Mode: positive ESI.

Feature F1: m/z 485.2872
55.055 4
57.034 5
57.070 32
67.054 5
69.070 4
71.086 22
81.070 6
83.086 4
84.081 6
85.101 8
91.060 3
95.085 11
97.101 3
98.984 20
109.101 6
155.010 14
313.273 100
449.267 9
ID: A weak lead: LPG 16:0, C22H45O9P, [M+H]+. Observed at 6.8 min.
Peak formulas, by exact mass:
  55.055 = C4H7+
  57.034 = C3H5O+
  57.070 = C4H9+
  67.054 = C5H7+
  71.086 = C5H11+
  81.070 = C6H9+
  85.101 = C6H13+
  95.085 = C7H11+
  98.984 = H4O4P+
  109.101 = C8H13+
  155.010 = C3H8O5P+
  313.273 = C19H37O3+
  449.267 = C22H42O7P+ loss of 2 H2O

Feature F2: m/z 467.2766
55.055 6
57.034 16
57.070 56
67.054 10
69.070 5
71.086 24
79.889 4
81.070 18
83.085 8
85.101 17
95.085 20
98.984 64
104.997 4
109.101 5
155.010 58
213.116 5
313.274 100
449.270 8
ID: Ion formula probably C22H44O8P+. Class: Glycerophospholipids. Observed at 6.9 min.
Peak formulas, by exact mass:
  55.055 = C4H7+
  57.034 = C3H5O+
  57.070 = C4H9+
  67.054 = C5H7+
  69.070 = C5H9+
  71.086 = C5H11+
  81.070 = C6H9+
  83.085 = C6H11+
  85.101 = C6H13+
  95.085 = C7H11+
  98.984 = H4O4P+
  109.101 = C8H13+
  155.010 = C3H8O5P+
  313.274 = C19H37O3+

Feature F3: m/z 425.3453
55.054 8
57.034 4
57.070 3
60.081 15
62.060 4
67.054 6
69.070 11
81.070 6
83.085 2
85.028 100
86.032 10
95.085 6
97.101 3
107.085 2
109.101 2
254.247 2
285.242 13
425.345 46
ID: Fragments with one fitting formula: 95.085 C7H11+, 85.028 C4H5O2+, 81.070 C6H9+, 69.070 C5H9+, 67.054 C5H7+, 60.081 C3H10N+, 55.054 C4H7+. Observed at 6.9 min.

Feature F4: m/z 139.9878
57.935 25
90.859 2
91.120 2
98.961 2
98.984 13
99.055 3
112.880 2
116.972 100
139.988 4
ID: Reads as inorganic or metal-containing ion. This scan alone may not settle the call. Observed at 6.9 min.

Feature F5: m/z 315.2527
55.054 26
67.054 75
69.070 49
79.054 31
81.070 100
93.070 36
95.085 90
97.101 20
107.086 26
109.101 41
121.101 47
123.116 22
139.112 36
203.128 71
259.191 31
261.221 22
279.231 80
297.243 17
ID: A weak lead: FA 18:1;O2, C18H34O4, [M+H]+. Observed at 6.9 min.
Peak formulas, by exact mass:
  55.054 = C4H7+
  67.054 = C5H7+
  69.070 = C5H9+
  79.054 = C6H7+
  81.070 = C6H9+
  93.070 = C7H9+
  95.085 = C7H11+
  97.101 = C7H13+
  107.086 = C8H11+
  109.101 = C8H13+
  121.101 = C9H13+
  123.116 = C9H15+
  139.112 = C9H15O+
  203.128 = C10H19O4+
  259.191 = C14H27O4+ loss of C4H8
  261.221 = C18H29O+ loss of 3 H2O
  279.231 = C18H31O2+ loss of 2 H2O
  297.243 = C18H33O3+ loss of H2O

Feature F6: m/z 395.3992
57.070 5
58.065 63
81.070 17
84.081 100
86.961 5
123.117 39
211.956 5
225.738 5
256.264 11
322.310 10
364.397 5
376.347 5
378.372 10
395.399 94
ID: [M+H]+ of C25H50N2O; probably N-(2,2,6,6-tetramethylpiperidin-4-yl)hexadecanamide, CCCCCCCCCCCCCCCC(=O)NC1CC(C)(C)NC(C)(C)C1 or a near isomer. Class: Fatty Acyls. Observed at 7.0 min.
Ranked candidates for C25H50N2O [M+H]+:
  N-(2,2,6,6-tetramethylpiperidin-4-yl)hexadecanamide, CCCCCCCCCCCCCCCC(=O)NC1CC(C)(C)NC(C)(C)C1: 0.71
  other: 0.29
Peak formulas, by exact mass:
  57.070 = C4H9+
  58.065 = C3H8N+
  81.070 = C6H9+
  84.081 = C5H10N+
  123.117 = C9H15+
  256.264 = C16H34NO+
  322.310 = C21H40NO+ loss of C4H11N
  378.372 = C25H48NO+ loss of NH3
  395.399 = C25H51N2O+ precursor

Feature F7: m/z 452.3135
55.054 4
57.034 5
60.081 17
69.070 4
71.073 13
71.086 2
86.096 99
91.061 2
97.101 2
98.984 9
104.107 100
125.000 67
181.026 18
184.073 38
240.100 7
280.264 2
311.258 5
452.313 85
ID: Likely formula C22H46NO6P ([M+H]+, ion C22H47NO6P+). Class: Glycerophospholipids. Observed at 7.1 min.
Peak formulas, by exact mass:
  55.054 = C4H7+
  57.034 = C3H5O+
  60.081 = C3H10N+
  69.070 = C5H9+
  86.096 = C5H12N+
  98.984 = H4O4P+
  104.107 = C5H14NO+
  125.000 = C2H6O4P+
  181.026 = C5H10O5P+
  184.073 = C5H15NO4P+
  240.100 = C8H19NO5P+
  311.258 = C19H35O3+
  452.313 = C22H47NO6P+ precursor

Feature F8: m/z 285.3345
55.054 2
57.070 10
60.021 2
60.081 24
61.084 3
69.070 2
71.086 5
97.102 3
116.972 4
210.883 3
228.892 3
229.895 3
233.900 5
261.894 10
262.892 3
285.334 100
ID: The ion is C19H42N+. Class: Organonitrogen compounds. The selected precursor is its M+1 isotope peak. Observed at 7.1 min.

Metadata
Source: Mus musculus
MS platform: Q Exactive
Extract: 70% methanol
Material: feces
Genotype: heterozygous Baat knockout
Study: BAAT knockout mouse metabolome
